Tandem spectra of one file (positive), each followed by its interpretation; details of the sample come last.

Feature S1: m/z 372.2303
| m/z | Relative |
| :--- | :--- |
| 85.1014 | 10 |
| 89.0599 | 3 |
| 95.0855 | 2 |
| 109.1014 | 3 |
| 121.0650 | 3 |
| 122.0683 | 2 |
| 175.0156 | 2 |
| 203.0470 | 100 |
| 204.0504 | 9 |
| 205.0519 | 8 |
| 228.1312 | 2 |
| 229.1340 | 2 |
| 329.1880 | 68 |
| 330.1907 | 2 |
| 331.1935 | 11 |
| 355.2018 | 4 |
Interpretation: Tentative composition C19H35NO4P+. Another ion of the same compound would help confirm this. (p = 0.89). RT 10.8 min.
Peaks: 329.1880 = C17H30O4P+ (loss of C2H5N); 203.0470 = C8H12O4P+ (loss of C11H23N); 85.1014 = C6H13+

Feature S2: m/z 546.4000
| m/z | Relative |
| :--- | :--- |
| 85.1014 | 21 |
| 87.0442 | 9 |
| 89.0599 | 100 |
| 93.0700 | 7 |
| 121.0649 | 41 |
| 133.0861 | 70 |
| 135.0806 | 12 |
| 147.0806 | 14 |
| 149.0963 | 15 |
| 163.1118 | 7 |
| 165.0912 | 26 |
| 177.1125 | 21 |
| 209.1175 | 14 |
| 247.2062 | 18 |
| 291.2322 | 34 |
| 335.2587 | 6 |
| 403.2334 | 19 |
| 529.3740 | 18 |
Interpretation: Tentatively CCCCCCCCCc1ccc(OCCOCCOCCOCCOCCOCCOCCO)cc1 or a related isomer (C29H52O8, [M+NH4]+). (p = 0.52). RT 10.7 min.
Peaks: 529.3740 = C29H53O8+ (loss of NH3); 403.2334 = C20H35O8+ (loss of C9H21N); 291.2322 = C19H31O2+; 247.2062 = C17H27O+; 209.1175 = C12H17O3+; 165.0912 = C10H13O2+; 163.1118 = C11H15O+; 149.0963 = C10H13O+; 147.0806 = C10H11O+; 135.0806 = C9H11O+; 121.0649 = C8H9O+; 93.0700 = C7H9+; 87.0442 = C4H7O2+; 85.1014 = C6H13+
Ranked candidates for C29H52O8 [M+NH4]+: CCCCCCCCCc1ccc(OCCOCCOCCOCCOCCOCCOCCO)cc1 22%; CCCCCCC(C)(C)c1ccc(OCCOCCOCCOCCOCCOCCOCCO)cc1 18%; something else 60%

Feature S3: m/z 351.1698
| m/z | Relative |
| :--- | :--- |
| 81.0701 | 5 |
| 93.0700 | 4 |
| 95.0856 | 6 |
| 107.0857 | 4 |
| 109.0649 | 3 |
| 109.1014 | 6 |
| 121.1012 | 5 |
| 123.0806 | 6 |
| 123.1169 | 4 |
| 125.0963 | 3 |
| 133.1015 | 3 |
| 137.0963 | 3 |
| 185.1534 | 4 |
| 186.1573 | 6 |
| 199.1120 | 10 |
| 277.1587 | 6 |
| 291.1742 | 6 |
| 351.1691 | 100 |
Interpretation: Likely formula C17H29O4P ([M+Na]+, ion C17H29NaO4P+). Another ion of the same compound would help confirm this. (p = 0.83). RT 10.8 min.
Peaks: 351.1691 = C17H29NaO4P+ precursor; 199.1120 = C14H15O+ (loss of C3H14NaO3P); 137.0963 = C9H13O+; 133.1015 = C10H13+; 125.0963 = C8H13O+; 123.1169 = C9H15+; 123.0806 = C8H11O+; 121.1012 = C9H13+; 109.1014 = C8H13+; 109.0649 = C7H9O+; 107.0857 = C8H11+; 95.0856 = C7H11+; 93.0700 = C7H9+; 81.0701 = C6H9+

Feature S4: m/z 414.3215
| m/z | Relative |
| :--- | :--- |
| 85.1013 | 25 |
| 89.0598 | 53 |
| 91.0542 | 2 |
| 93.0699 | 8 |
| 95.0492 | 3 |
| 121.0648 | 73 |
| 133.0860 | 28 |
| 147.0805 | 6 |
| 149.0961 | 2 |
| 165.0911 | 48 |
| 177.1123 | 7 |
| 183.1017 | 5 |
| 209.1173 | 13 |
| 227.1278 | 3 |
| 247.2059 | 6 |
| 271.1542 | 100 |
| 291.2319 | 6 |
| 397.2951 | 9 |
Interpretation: Likely formula C23H40O5 ([M+NH4]+, ion C23H44NO5+). (p = 1.00). RT 10.7 min.
Peaks: 397.2951 = C23H41O5+ (loss of NH3); 271.1542 = C14H23O5+ (loss of C9H21N); 209.1173 = C12H17O3+; 183.1017 = C10H15O3+; 165.0911 = C10H13O2+; 147.0805 = C10H11O+; 121.0648 = C8H9O+; 93.0699 = C7H9+; 85.1013 = C6H13+
Ranked candidates for C23H40O5 [M+NH4]+: CCCCCCC(C)(C)c1ccc(OCCOCCOCCOCCO)cc1 30%; something else 70%

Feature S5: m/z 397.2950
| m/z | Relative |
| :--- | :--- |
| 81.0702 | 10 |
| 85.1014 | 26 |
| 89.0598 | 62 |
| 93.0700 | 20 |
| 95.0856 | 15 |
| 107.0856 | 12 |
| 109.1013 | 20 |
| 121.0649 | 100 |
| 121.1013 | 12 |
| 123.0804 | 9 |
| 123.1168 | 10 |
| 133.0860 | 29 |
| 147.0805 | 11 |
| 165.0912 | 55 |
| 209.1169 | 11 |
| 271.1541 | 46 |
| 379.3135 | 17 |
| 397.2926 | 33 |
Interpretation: Tentatively nonoxynol 4, CCCCCCCCCc1ccc(OCCOCCOCCOCCO)cc1 or a related isomer (C23H40O5, [M+H]+). (p = 0.51). RT 10.8 min.
Peaks: 397.2926 = C23H41O5+ precursor; 271.1541 = C14H23O5+ (loss of C9H18); 209.1169 = C12H17O3+ (loss of C11H24O2); 165.0912 = C10H13O2+; 147.0805 = C10H11O+; 123.1168 = C9H15+; 123.0804 = C8H11O+; 121.1013 = C9H13+; 121.0649 = C8H9O+; 109.1013 = C8H13+; 107.0856 = C8H11+; 95.0856 = C7H11+; 93.0700 = C7H9+; 85.1014 = C6H13+; 81.0702 = C6H9+
Ranked candidates for C23H40O5 [M+H]+: CCCCCCC(C)(C)c1ccc(OCCOCCOCCOCCO)cc1 25%; nonoxynol 4, CCCCCCCCCc1ccc(OCCOCCOCCOCCO)cc1 19%; something else 56%

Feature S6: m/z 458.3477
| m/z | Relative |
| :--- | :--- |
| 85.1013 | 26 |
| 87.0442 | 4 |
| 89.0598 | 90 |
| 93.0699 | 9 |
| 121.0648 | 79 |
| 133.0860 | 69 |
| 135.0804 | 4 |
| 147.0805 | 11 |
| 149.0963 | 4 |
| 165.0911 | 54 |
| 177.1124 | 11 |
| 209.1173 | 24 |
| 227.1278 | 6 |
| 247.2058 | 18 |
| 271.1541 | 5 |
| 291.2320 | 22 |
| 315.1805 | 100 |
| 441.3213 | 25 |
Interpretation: Tentatively CCCCCCCCCc1ccc(OCCOCCOCCOCCOCCO)cc1 or a related isomer (C25H44O6, [M+NH4]+). (p = 0.51). RT 10.7 min.
Peaks: 441.3213 = C25H45O6+ (loss of NH3); 315.1805 = C16H27O6+ (loss of C9H21N); 271.1541 = C14H23O5+ (loss of C11H25NO); 247.2058 = C17H27O+; 227.1278 = C12H19O4+; 209.1173 = C12H17O3+; 165.0911 = C10H13O2+; 149.0963 = C10H13O+; 147.0805 = C10H11O+; 121.0648 = C8H9O+; 93.0699 = C7H9+; 87.0442 = C4H7O2+; 85.1013 = C6H13+
Ranked candidates for C25H44O6 [M+NH4]+: CCCCCCC(C)(C)c1ccc(OCCOCCOCCOCCOCCO)cc1 28%; CCCCCCCCCc1ccc(OCCOCCOCCOCCOCCO)cc1 14%; something else 58%

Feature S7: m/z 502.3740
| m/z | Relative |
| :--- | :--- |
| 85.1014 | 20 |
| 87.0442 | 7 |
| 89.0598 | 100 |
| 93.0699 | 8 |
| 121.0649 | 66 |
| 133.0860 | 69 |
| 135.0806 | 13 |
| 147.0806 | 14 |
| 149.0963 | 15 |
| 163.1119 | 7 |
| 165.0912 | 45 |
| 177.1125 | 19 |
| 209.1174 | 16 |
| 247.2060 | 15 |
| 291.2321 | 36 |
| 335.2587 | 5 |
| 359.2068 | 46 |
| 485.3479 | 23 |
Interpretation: Tentatively CCCCCCCCCc1ccc(OCCOCCOCCOCCOCCOCCO)cc1 or a related isomer (C27H48O7, [M+NH4]+). Class: Benzene and substituted derivatives. (p = 0.51). RT 10.7 min.
Peaks: 485.3479 = C27H49O7+ (loss of NH3); 359.2068 = C18H31O7+ (loss of C9H21N); 247.2060 = C17H27O+; 209.1174 = C12H17O3+; 165.0912 = C10H13O2+; 163.1119 = C11H15O+; 149.0963 = C10H13O+; 147.0806 = C10H11O+; 135.0806 = C9H11O+; 121.0649 = C8H9O+; 93.0699 = C7H9+; 87.0442 = C4H7O2+; 85.1014 = C6H13+
Ranked candidates for C27H48O7 [M+NH4]+: CCCCCCC(C)(C)c1ccc(OCCOCCOCCOCCOCCOCCO)cc1 21%; CCCCCCCCCc1ccc(OCCOCCOCCOCCOCCOCCO)cc1 14%; something else 65%

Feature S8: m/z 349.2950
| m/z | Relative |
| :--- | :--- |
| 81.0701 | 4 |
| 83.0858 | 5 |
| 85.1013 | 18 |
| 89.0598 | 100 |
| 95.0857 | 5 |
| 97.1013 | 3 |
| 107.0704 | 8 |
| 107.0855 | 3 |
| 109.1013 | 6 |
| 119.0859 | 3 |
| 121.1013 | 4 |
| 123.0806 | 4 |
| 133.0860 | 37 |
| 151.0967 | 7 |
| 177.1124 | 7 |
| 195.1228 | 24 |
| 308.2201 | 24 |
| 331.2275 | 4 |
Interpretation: Tentatively 2-[2-[2-(2-undecoxyethoxy)ethoxy]ethoxy]ethanol, CCCCCCCCCCCOCCOCCOCCOCCO or a related isomer (C19H40O5, [M+H]+). (p = 0.53). RT 10.7 min.
Peaks: 195.1228 = C8H19O5+ (loss of C11H22); 151.0967 = C6H15O4+ (loss of C13H26O); 109.1013 = C8H13+; 107.0704 = C4H11O3+; 95.0857 = C7H11+; 85.1013 = C6H13+; 83.0858 = C6H11+; 81.0701 = C6H9+
Ranked candidates for C19H40O5 [M+H]+: 2-[2-[2-(2-undecoxyethoxy)ethoxy]ethoxy]ethanol, CCCCCCCCCCCOCCOCCOCCOCCO 53%; 2-[2-[2-[2-(3-methyldecoxy)ethoxy]ethoxy]ethoxy]ethanol, CCCCCCCC(C)CCOCCOCCOCCOCCO 5%; something else 42%

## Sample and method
Source given for the study: environmental samples
Mass spectrometer: Q Exactive
Preparation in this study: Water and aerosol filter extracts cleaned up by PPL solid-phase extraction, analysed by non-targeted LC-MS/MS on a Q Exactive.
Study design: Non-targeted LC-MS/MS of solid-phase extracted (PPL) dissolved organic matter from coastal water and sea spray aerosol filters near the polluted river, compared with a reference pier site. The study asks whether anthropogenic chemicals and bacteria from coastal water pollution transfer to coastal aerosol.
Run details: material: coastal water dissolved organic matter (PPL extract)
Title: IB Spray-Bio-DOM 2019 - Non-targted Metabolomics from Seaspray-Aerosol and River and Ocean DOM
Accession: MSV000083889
